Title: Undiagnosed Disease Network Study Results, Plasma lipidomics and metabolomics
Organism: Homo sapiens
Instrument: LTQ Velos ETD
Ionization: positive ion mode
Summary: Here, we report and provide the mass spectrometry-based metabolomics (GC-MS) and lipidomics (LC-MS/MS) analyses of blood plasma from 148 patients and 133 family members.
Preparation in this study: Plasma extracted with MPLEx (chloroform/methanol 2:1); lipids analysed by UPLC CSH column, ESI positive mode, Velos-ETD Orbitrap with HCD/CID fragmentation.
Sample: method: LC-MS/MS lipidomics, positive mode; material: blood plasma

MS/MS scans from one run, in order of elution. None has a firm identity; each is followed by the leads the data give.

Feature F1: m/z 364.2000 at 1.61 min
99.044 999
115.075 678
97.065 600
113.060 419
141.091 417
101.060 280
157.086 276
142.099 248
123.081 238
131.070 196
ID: Fragments with one fitting formula: 131.070 C6H11O3+, 123.081 C8H11O+. Formula: undetermined. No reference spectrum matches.

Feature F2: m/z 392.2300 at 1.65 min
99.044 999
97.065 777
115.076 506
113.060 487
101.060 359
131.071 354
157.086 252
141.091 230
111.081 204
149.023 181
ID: Tentative composition C18H34NO8+.
Annotated peaks: 97.065: C6H9O+; 99.044: C5H7O2+; 101.060: C5H9O2+; 111.081: C7H11O+; 113.060: C6H9O2+; 115.076: C6H11O2+; 131.071: C6H11O3+; 141.091: C8H13O2+; 149.023: C8H5O3+; 157.086: C8H13O3+

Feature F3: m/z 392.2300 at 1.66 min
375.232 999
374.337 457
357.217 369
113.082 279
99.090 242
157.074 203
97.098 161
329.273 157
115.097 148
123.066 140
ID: Tentative composition C19H30N5O4+. This scan alone may not settle the call.

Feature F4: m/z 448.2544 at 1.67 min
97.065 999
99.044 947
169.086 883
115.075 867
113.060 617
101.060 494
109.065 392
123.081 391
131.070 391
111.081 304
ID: Tentative composition C21H38NO9+.
Annotated peaks: 97.065: C6H9O+; 99.044: C5H7O2+; 101.060: C5H9O2+; 109.065: C7H9O+; 111.081: C7H11O+; 113.060: C6H9O2+; 115.075: C6H11O2+; 123.081: C8H11O+; 131.070: C6H11O3+; 169.086: C9H13O3+

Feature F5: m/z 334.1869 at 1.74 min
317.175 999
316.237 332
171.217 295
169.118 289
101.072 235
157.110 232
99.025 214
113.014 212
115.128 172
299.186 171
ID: Fragments with one fitting formula: 101.072 C4H9N2O+. Formula: undetermined. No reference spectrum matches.

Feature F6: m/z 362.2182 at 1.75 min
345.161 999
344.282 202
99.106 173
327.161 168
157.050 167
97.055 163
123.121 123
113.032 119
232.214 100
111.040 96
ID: Composition C17H32NO7+; not identified further. This scan alone may not settle the call. Some main peaks are unassigned, so the spectrum may be mixed.

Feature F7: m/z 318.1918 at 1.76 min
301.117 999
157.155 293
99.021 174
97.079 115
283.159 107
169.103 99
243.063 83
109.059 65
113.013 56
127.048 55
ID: Composition C15H28NO6+; not identified further. This scan alone may not settle the call. Some main peaks are unassigned, so the spectrum may be mixed.

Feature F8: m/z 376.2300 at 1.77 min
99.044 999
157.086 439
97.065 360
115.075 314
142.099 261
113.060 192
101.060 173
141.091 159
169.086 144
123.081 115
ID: Ranked ion formulas (unconfirmed): C16H35NNaO7+ 0.75. Top candidate: [M+Na]+ of C16H35NO7. If C16H35NNaO7+: main product ions: 169.086 C9H13O3+, 157.086 C8H13O3+, 141.091 C8H13O2+, 123.081 C8H11O+, 115.075 C6H11O2+, 113.060 C6H9O2+, 101.060 C5H9O2+, 99.044 C5H7O2+, 97.065 C6H9O+. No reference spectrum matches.

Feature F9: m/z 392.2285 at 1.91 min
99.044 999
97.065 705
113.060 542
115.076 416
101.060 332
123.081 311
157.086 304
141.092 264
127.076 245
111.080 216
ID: Tentative composition C18H34NO8+.
Annotated peaks: 97.065: C6H9O+; 99.044: C5H7O2+; 101.060: C5H9O2+; 111.080: C7H11O+; 113.060: C6H9O2+; 115.076: C6H11O2+; 123.081: C8H11O+; 127.076: C7H11O2+; 141.092: C8H13O2+; 157.086: C8H13O3+

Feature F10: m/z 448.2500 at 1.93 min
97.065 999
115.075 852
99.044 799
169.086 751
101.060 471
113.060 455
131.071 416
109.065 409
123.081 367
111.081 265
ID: Fragments with one fitting formula: 131.071 C6H11O3+, 111.081 C7H11O+, 109.065 C7H9O+. Ranked ion formulas (unconfirmed): C28H34NO4+ 0.33. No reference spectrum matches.

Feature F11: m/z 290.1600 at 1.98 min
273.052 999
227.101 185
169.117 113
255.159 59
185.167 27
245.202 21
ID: Composition C13H24NO6+; not identified further. This scan alone may not settle the call. Some main peaks are unassigned, so the spectrum may be mixed.

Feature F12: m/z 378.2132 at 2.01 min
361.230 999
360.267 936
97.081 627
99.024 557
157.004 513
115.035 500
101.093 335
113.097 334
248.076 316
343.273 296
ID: Fragments with one fitting formula: 113.097 C7H13O+. Formula: undetermined. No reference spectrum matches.

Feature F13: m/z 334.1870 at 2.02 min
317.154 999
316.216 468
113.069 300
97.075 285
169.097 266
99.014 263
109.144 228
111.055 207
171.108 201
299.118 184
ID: Tentative composition C15H28NO7+. This scan alone may not settle the call. Some main peaks are unassigned, so the spectrum may be mixed.

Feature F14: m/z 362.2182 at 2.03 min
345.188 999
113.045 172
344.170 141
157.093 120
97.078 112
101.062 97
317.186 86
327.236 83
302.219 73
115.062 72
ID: Composition C17H32NO7+; not identified further. This scan alone may not settle the call.

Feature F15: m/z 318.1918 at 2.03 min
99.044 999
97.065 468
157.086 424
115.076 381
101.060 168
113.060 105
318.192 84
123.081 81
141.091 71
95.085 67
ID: Ion C15H28NO6+, likely [M+NH4]+ of C15H24O6; structure open.
Structure candidates for C15H24O6 [M+NH4]+, most likely first: CC=COC1C(C2COC(C)(C)O2)OC2OC(C)(C)OC21, p=0.11; not listed, p=0.89
Annotated peaks: 95.085: C7H11+; 97.065: C6H9O+; 99.044: C5H7O2+; 101.060: C5H9O2+; 113.060: C6H9O2+; 115.076: C6H11O2+; 123.081: C8H11O+; 141.091: C8H13O2+; 157.086: C8H13O3+; 318.192: C15H28NO6+ (precursor)

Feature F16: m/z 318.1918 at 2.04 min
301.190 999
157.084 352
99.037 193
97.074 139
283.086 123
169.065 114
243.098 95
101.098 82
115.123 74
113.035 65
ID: Composition C15H28NO6+; not identified further. This scan alone may not settle the call.
Annotated peaks: 169.065: C12H9O+

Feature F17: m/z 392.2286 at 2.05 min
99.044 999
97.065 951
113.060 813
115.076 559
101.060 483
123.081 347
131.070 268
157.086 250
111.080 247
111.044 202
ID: Tentative composition C18H34NO8+.
Annotated peaks: 97.065: C6H9O+; 99.044: C5H7O2+; 101.060: C5H9O2+; 111.044: C6H7O2+; 111.080: C7H11O+; 113.060: C6H9O2+; 115.076: C6H11O2+; 123.081: C8H11O+; 131.070: C6H11O3+; 157.086: C8H13O3+

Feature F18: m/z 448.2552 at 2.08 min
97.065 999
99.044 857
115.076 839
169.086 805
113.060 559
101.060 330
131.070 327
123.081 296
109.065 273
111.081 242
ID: Tentative composition C21H38NO9+.
Annotated peaks: 97.065: C6H9O+; 99.044: C5H7O2+; 101.060: C5H9O2+; 109.065: C7H9O+; 111.081: C7H11O+; 113.060: C6H9O2+; 115.076: C6H11O2+; 123.081: C8H11O+; 131.070: C6H11O3+; 169.086: C9H13O3+

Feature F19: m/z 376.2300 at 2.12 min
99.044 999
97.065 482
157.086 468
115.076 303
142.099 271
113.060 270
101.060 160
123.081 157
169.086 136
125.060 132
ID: Ranked ion formulas (unconfirmed): C16H35NNaO7+ 0.72. Top candidate: [M+Na]+ of C16H35NO7. If C16H35NNaO7+: fragments: 169.086 C9H13O3+, 157.086 C8H13O3+, 125.060 C7H9O2+, 123.081 C8H11O+, 115.076 C6H11O2+, 113.060 C6H9O2+, 101.060 C5H9O2+, 99.044 C5H7O2+, 97.065 C6H9O+. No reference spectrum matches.

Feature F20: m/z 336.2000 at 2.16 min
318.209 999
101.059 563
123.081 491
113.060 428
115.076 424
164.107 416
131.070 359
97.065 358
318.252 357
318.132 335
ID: Tentative composition C15H30NO7+. Another ion of the same compound would help confirm this.
Annotated peaks: 97.065: C6H9O+; 101.059: C5H9O2+; 113.060: C6H9O2+; 115.076: C6H11O2+; 123.081: C8H11O+; 131.070: C6H11O3+; 164.107: C10H14NO+

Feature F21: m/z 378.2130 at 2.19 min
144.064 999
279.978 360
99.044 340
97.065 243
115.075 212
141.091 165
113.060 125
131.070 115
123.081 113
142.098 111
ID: Tentative composition C17H32NO8+. This spectrum alone may not be enough to confirm it.
Annotated peaks: 97.065: C6H9O+; 99.044: C5H7O2+; 113.060: C6H9O2+; 115.075: C6H11O2+; 123.081: C8H11O+; 131.070: C6H11O3+; 141.091: C8H13O2+

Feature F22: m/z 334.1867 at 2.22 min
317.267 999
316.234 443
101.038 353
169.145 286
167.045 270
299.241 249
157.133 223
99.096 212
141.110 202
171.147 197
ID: Composition C15H28NO7+; not identified further. This scan alone may not settle the call. Some main peaks are unassigned, so the spectrum may be mixed.

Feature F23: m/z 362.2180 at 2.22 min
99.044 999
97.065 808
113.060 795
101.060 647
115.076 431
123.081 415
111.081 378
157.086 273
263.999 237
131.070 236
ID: Ion C17H32NO7+, likely [M+NH4]+ of C17H28O7; structure open.
Annotated peaks: 97.065: C6H9O+; 99.044: C5H7O2+; 101.060: C5H9O2+; 111.081: C7H11O+; 113.060: C6H9O2+; 115.076: C6H11O2+; 123.081: C8H11O+; 131.070: C6H11O3+; 157.086: C8H13O3+

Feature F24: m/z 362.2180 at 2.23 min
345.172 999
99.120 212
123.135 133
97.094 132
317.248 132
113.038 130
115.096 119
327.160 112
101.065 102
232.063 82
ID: Composition C17H32NO7+; not identified further. This scan alone may not settle the call. Some main peaks are unassigned, so the spectrum may be mixed.

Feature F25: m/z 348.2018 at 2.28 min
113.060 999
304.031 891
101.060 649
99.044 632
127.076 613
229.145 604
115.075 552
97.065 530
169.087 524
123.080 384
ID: Ion C16H30NO7+, likely [M+NH4]+ of C16H26O7; structure open. This scan alone may not settle the call.
Annotated peaks: 97.065: C6H9O+; 99.044: C5H7O2+; 101.060: C5H9O2+; 113.060: C6H9O2+; 115.075: C6H11O2+; 123.080: C8H11O+; 127.076: C7H11O2+; 169.087: C9H13O3+; 229.145: C12H21O4+

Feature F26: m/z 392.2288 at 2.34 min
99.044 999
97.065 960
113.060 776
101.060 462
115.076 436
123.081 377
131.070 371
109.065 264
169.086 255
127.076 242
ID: Tentative composition C18H34NO8+.
Annotated peaks: 97.065: C6H9O+; 99.044: C5H7O2+; 101.060: C5H9O2+; 109.065: C7H9O+; 113.060: C6H9O2+; 115.076: C6H11O2+; 123.081: C8H11O+; 127.076: C7H11O2+; 131.070: C6H11O3+; 169.086: C9H13O3+

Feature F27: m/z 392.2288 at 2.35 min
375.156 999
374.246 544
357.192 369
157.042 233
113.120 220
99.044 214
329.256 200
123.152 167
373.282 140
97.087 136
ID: Tentative composition C18H34NO8+. This scan alone may not settle the call. Some main peaks are unassigned, so the spectrum may be mixed.

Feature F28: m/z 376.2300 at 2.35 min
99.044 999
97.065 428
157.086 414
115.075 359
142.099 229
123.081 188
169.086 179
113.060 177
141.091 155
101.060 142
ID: Fragments with one fitting formula: 157.086 C8H13O3+, 141.091 C8H13O2+, 113.060 C6H9O2+. Formula: undetermined. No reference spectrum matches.

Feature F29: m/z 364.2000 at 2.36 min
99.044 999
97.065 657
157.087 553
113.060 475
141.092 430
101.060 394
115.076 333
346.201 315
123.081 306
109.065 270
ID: Fragments with one fitting formula: 157.087 C8H13O3+, 141.092 C8H13O2+, 123.081 C8H11O+, 115.076 C6H11O2+. Formula: undetermined. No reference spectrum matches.

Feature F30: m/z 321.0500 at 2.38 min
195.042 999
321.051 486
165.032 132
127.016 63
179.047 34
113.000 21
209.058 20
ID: Ranked ion formulas (unconfirmed): C8H19O9P2+ 0.84. Top candidate: [M+H]+ of C8H18O9P2. If C8H19O9P2+: main product ions: 195.042 C6H12O5P+, 165.032 C5H10O4P+, 127.016 C2H8O4P+. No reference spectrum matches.
